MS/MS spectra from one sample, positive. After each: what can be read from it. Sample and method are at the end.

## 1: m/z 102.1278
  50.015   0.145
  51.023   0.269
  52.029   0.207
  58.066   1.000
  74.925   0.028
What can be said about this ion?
Likely Triethylamine, CCN(CC)CC (C6H15N, [M+H]+). Likely class: Organonitrogen compounds. RT 2.0 min.
Chance of each structure for C6H15N [M+H]+: Triethylamine, CCN(CC)CC 0.75 | not listed 0.25

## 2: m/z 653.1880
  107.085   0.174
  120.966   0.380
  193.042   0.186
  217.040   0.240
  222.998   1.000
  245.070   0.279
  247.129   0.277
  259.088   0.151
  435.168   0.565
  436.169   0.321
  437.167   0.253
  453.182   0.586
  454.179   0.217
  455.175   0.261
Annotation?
Peaks explained: 247.129 C13H20NaO3+, 120.966 CH3ClNaO3+, 107.085 C8H11+. Tentatively CCC1C=CC(=O)OC1C(C)CC(C)C(CC(O)C=CC=Cc1cccc(O)c1Cl)OP(=O)(O)OC(COC)C(=O)O or a related isomer (C29H40ClO11P, [M+Na]+). Likely class: Phenols. RT 2.2 min.
Chance of each structure for C29H40ClO11P [M+Na]+: CCC1C=CC(=O)OC1C(C)CC(C)C(CC(O)C=CC=Cc1cccc(O)c1Cl)OP(=O)(O)OC(COC)C(=O)O 0.31 | not listed 0.69

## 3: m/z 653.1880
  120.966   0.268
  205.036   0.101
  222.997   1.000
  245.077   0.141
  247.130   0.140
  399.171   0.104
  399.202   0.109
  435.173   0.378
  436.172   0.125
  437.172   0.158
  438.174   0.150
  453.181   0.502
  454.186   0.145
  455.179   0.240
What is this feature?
Ion formula probably C29H40ClNaO11P+. RT 2.1 min.
Chance of each structure for C29H40ClO11P [M+Na]+: CCC1C=CC(=O)OC1C(C)CC(C)C(CC(O)C=CC=Cc1cccc(O)c1Cl)OP(=O)(O)OC(COC)C(=O)O 0.37 | not listed 0.63

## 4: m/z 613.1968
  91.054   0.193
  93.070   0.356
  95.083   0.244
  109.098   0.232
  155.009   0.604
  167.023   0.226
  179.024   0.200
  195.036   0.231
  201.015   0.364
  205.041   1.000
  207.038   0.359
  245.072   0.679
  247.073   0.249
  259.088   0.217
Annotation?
Small ions: 93.070 C7H9+. Formula: undetermined. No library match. RT 2.2 min.

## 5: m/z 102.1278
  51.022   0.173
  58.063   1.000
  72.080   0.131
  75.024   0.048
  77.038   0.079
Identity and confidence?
Ion formula C6H16N+; adduct and structure open. A better scan would help confirm this. Some main peaks are unassigned, so the spectrum may be mixed. RT 2.1 min.

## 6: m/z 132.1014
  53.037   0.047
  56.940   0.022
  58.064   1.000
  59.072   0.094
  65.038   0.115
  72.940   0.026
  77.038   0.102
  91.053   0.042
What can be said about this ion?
Ion formula C6H14NO2+; adduct and structure open. A better scan would help confirm this. RT 2.1 min.
Chance of each structure: Alanine betaine, CC(C(=O)[O-])[N+](C)(C)C as [M+H]+ 0.30 | (2-methoxy-2-oxoethyl)-trimethylazanium, COC(=O)C[N+](C)(C)C as [M]+ 0.06 | Beta-alanine betaine, C[N+](C)(C)CCC(=O)[O-] as [M+H]+ 0.04 | (3-hydroxy-2-oxopropyl)-trimethylazanium, C[N+](C)(C)CC(=O)CO as [M]+ 0.03 | not listed 0.57

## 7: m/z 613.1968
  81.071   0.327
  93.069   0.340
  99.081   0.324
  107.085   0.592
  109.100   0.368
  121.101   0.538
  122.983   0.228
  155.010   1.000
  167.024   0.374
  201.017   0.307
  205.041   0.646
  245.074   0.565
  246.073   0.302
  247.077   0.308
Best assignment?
Small ions: 121.101 C9H13+. Formula: undetermined. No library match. RT 2.1 min.

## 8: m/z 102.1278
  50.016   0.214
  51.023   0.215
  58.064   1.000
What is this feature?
Likely Triethylamine, CCN(CC)CC (C6H15N, [M+H]+). Likely class: Organonitrogen compounds. RT 2.2 min.
Chance of each structure for C6H15N [M+H]+: Triethylamine, CCN(CC)CC 0.76 | not listed 0.24

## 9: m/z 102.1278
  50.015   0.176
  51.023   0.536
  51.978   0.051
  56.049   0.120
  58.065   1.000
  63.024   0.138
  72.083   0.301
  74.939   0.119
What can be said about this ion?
Likely Triethylamine, CCN(CC)CC (C6H15N, [M+H]+). RT 2.0 min.

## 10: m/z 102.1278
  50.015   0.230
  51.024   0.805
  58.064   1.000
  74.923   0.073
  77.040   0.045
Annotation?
Likely Triethylamine, CCN(CC)CC (C6H15N, [M+H]+). RT 2.1 min.

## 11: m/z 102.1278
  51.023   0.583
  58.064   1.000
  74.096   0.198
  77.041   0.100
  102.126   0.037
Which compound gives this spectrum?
Precursor loses C2H4 to 74.096. Main product ions: 74.096 C4H12N+, 58.064 C3H8N+. Likely Triethylamine, CCN(CC)CC (C6H15N, [M+H]+). Likely class: Organonitrogen compounds. RT 2.2 min.
Chance of each structure for C6H15N [M+H]+: Triethylamine, CCN(CC)CC 0.76 | not listed 0.24

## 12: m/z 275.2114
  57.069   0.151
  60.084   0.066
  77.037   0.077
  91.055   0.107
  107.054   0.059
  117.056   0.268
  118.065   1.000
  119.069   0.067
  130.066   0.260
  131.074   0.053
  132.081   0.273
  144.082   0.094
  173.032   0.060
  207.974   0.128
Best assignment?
C17H27N2O+; most likely C17H26N2O as [M+H]+. No structure assigned. RT 2.0 min.

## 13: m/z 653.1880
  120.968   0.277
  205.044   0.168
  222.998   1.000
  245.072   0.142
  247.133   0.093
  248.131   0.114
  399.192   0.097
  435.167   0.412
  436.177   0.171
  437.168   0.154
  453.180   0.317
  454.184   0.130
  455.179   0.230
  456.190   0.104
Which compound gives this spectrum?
Tentatively CCC1C=CC(=O)OC1C(C)CC(C)C(CC(O)C=CC=Cc1cccc(O)c1Cl)OP(=O)(O)OC(COC)C(=O)O or a related isomer (C29H40ClO11P, [M+Na]+). Likely class: Phenols. RT 2.2 min.
Chance of each structure for C29H40ClO11P [M+Na]+: CCC1C=CC(=O)OC1C(C)CC(C)C(CC(O)C=CC=Cc1cccc(O)c1Cl)OP(=O)(O)OC(COC)C(=O)O 0.31 | not listed 0.69

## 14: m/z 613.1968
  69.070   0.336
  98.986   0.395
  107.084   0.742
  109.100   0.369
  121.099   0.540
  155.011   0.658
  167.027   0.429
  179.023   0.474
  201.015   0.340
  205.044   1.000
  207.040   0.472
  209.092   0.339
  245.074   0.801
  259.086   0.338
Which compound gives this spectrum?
Small ions: 69.070 C5H9+. Formula: undetermined. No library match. RT 2.2 min.

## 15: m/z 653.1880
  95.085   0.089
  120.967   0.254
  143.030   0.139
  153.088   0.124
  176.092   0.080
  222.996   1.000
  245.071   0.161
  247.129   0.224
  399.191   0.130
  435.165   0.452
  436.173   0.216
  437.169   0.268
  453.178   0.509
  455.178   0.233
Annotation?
Peaks explained: 247.129 C13H20NaO3+, 153.088 C7H14NaO2+, 120.967 CH3ClNaO3+. Tentatively CCC1C=CC(=O)OC1C(C)CC(C)C(CC(O)C=CC=Cc1cccc(O)c1Cl)OP(=O)(O)OC(COC)C(=O)O or a related isomer (C29H40ClO11P, [M+Na]+). Likely class: Phenols. RT 2.2 min.
Chance of each structure for C29H40ClO11P [M+Na]+: CCC1C=CC(=O)OC1C(C)CC(C)C(CC(O)C=CC=Cc1cccc(O)c1Cl)OP(=O)(O)OC(COC)C(=O)O 0.31 | not listed 0.69

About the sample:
Species named by the depositors: Marine sponges, algae and tunicates
Preparation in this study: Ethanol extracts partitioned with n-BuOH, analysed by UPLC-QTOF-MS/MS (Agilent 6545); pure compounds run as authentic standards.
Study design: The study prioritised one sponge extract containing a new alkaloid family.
Material: marine sponge n-BuOH extract
Extract: n-BuOH partition of EtOH extract
Method: UPLC-QTOF MS/MS, Agilent 6545
Study: Marine Specimens Lab
MassIVE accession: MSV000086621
